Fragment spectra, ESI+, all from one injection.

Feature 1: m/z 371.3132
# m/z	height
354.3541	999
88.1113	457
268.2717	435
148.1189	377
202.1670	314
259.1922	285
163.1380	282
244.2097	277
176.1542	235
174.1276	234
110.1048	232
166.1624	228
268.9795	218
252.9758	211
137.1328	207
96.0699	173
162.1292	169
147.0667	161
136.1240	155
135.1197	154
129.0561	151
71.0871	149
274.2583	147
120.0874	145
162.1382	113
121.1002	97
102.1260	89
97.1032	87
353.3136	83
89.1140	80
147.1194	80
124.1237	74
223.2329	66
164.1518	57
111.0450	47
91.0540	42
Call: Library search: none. No formula scored well. By mass alone: 137.1328 C10H17+, 88.1113 C5H14N+. Elutes at 11.3 min.

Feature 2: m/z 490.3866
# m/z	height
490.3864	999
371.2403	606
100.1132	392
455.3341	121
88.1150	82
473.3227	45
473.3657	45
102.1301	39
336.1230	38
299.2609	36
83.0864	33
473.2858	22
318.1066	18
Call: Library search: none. No formula scored well. By mass alone: 100.1132 C6H14N+, 83.0864 C6H11+. Elutes at 12.7 min.

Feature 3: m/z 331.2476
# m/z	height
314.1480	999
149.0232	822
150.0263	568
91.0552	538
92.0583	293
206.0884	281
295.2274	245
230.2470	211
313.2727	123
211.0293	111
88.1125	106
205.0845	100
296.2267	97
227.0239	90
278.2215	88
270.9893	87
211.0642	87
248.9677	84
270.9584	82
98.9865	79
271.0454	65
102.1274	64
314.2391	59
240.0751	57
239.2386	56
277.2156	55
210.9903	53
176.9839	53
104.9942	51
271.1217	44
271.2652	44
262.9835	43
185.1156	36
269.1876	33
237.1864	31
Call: Tentative composition C18H35O5+. The call may need more than this one scan. Elutes at 13.2 min.

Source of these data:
Source: Rattus norvegicus
Genotype: low capacity runner
Time: 52 weeks of diet
Method: reversed phase LC-QTOF
Treatment: caloric restriction 40%
Feeding state: Fed
Material: plasma
Title: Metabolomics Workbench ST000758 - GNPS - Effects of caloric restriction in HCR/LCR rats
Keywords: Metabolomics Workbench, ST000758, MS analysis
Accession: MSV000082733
